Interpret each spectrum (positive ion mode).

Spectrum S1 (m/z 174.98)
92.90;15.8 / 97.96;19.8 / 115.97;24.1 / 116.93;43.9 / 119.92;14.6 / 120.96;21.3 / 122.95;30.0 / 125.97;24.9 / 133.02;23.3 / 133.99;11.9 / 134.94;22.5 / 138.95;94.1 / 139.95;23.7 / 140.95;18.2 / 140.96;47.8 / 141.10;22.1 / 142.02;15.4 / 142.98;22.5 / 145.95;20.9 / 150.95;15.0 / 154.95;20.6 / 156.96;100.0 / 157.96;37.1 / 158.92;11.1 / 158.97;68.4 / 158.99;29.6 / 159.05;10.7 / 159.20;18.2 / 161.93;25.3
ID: Likely inorganic or metal-containing ion. (p = 0.80). RT = 66 s

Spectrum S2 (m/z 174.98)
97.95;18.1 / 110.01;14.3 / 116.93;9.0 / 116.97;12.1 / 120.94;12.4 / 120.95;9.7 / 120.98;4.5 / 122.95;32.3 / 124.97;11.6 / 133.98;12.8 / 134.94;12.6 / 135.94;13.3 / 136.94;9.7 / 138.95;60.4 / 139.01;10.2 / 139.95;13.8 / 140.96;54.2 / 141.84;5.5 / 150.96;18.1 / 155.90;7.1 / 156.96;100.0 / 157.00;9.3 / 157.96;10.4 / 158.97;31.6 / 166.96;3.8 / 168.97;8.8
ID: Likely inorganic or metal-containing ion. (p = 0.80). RT = 91 s

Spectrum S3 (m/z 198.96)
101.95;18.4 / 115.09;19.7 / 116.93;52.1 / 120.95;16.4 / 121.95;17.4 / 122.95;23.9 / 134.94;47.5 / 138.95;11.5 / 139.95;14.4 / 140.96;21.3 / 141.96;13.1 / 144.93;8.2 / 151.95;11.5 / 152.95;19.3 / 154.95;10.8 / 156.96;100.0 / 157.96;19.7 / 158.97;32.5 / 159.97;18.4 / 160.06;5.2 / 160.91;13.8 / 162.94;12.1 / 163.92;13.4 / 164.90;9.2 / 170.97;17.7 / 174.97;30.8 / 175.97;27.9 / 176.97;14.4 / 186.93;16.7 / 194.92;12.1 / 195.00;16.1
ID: Likely inorganic or metal-containing ion. This scan alone may not settle the call. (p = 0.75). RT = 96 s

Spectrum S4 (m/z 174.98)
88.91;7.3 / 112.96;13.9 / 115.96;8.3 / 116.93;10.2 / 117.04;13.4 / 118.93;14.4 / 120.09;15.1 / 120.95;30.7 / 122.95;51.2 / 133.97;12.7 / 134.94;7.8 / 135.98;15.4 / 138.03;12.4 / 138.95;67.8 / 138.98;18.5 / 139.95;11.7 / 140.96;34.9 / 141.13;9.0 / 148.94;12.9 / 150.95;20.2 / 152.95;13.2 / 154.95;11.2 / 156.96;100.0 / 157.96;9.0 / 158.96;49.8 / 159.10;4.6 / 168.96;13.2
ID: Likely inorganic or metal-containing ion. (p = 0.80). RT = 128 s

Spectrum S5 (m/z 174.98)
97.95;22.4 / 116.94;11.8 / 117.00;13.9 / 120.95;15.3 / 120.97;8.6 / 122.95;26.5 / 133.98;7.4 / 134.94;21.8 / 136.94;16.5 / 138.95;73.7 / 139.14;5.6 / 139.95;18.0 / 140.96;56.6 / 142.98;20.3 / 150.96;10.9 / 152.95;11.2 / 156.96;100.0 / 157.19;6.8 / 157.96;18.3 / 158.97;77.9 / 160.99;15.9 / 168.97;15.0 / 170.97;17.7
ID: Likely inorganic or metal-containing ion. (p = 0.80). RT = 160 s

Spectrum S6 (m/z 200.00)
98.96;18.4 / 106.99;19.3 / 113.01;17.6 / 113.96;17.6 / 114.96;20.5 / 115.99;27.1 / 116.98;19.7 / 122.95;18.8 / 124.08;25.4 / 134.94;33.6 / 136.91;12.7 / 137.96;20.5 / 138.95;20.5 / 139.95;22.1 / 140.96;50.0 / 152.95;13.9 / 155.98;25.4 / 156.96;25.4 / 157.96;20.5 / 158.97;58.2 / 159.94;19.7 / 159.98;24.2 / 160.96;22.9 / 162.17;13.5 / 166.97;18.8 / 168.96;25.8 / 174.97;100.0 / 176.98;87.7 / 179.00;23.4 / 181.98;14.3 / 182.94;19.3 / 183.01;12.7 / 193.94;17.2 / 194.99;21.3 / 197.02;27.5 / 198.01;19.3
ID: Likely inorganic or metal-containing ion. This scan alone may not settle the call. (p = 0.78). RT = 237 s

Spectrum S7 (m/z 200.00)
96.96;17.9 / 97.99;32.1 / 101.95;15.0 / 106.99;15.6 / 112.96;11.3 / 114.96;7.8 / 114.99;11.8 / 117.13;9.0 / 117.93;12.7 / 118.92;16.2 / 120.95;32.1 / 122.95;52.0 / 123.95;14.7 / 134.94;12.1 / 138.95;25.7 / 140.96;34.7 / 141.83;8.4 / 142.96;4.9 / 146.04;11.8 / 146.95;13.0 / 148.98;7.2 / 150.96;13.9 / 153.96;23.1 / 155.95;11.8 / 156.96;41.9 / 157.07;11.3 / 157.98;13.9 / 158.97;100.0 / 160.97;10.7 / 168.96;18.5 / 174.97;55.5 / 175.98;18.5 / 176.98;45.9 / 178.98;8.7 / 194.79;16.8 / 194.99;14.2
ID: Likely inorganic or metal-containing ion. This scan alone may not settle the call. (p = 0.53). RT = 271 s

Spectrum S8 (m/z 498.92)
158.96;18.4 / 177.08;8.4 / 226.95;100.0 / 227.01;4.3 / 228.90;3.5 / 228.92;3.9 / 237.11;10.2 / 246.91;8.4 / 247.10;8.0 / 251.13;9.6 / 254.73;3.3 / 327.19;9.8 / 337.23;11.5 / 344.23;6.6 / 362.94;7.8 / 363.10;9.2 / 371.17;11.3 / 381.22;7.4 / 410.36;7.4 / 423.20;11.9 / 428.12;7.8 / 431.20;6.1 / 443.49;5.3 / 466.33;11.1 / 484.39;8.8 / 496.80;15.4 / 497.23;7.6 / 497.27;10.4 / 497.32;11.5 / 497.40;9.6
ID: Likely inorganic or metal-containing ion. This scan alone may not settle the call. (p = 0.75). RT = 547 s

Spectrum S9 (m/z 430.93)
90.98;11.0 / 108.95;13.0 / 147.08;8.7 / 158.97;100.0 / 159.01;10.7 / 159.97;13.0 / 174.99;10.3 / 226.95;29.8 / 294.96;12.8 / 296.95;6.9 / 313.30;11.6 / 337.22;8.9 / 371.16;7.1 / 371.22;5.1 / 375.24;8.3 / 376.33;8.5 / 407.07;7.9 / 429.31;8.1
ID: Likely inorganic or metal-containing ion. This scan alone may not settle the call. (p = 0.74). RT = 568 s

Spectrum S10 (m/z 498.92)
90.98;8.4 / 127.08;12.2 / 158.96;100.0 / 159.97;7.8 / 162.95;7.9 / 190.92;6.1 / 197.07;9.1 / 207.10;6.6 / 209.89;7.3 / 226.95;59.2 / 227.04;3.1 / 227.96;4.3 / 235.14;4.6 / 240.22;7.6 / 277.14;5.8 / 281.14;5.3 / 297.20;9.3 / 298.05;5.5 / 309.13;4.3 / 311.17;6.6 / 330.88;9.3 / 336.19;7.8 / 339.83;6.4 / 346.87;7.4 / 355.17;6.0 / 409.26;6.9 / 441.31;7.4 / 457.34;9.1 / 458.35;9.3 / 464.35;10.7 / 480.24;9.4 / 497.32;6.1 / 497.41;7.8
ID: Likely inorganic or metal-containing ion. This scan alone may not settle the call. (p = 0.68). RT = 574 s

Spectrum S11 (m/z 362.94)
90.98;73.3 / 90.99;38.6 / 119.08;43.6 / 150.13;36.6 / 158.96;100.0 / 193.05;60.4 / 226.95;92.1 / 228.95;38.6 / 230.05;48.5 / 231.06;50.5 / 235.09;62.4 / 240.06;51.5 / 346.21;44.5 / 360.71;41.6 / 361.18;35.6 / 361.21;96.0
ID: Likely inorganic or metal-containing ion. This scan alone may not settle the call. (p = 0.78). RT = 578 s

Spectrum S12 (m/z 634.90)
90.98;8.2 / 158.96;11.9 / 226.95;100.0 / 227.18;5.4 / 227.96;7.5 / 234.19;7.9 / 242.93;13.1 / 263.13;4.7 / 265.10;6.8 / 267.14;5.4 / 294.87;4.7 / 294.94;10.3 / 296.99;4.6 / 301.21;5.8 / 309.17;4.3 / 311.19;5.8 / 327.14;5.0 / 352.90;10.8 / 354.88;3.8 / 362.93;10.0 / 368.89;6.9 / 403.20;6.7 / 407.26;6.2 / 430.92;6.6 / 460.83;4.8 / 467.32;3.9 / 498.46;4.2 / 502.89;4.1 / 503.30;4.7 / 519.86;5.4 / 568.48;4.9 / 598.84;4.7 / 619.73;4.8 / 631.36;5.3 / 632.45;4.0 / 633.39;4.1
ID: Likely inorganic or metal-containing ion. This scan alone may not settle the call. (p = 0.77). RT = 598 s

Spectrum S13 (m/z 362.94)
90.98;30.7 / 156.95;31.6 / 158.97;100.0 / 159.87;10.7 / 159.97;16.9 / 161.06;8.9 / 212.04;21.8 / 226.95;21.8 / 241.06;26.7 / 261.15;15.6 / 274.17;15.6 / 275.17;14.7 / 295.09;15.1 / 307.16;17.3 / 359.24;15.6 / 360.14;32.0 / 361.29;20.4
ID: Likely inorganic or metal-containing ion. This scan alone may not settle the call. (p = 0.73). RT = 607 s

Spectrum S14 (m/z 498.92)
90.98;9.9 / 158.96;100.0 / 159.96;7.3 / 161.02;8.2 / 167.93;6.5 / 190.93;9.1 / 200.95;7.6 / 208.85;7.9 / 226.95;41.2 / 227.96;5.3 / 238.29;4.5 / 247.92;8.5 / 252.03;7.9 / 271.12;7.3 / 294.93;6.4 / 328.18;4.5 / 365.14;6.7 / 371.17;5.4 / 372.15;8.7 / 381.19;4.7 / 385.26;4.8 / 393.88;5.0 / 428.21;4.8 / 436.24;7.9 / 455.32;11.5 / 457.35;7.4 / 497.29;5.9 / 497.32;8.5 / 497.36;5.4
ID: Likely inorganic or metal-containing ion. This scan alone may not settle the call. (p = 0.78). RT = 610 s

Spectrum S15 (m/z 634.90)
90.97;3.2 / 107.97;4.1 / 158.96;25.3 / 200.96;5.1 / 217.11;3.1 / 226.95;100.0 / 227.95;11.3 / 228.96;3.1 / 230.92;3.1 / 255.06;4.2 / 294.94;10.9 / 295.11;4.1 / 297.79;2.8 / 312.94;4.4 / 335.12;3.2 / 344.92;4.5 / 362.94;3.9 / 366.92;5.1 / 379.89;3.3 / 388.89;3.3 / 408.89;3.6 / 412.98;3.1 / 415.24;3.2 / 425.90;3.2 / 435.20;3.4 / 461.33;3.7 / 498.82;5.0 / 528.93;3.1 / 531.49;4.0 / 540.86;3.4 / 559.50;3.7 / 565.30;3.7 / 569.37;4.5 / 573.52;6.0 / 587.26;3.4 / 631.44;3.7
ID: Likely inorganic or metal-containing ion. This scan alone may not settle the call. (p = 0.78). RT = 630 s

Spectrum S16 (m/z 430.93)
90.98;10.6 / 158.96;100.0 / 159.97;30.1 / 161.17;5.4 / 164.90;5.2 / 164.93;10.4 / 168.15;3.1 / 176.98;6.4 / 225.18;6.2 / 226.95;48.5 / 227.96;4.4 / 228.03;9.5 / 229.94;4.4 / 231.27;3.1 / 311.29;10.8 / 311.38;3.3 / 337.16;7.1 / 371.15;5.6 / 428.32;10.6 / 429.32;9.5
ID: Likely inorganic or metal-containing ion. (p = 0.80). RT = 636 s

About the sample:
Source: Acropora yongei
MS platform: maXis
Extract: 70% methanol
Material: coral tissue extract
Method: C18 UPLC, positive ESI, maXis Q-TOF
Title: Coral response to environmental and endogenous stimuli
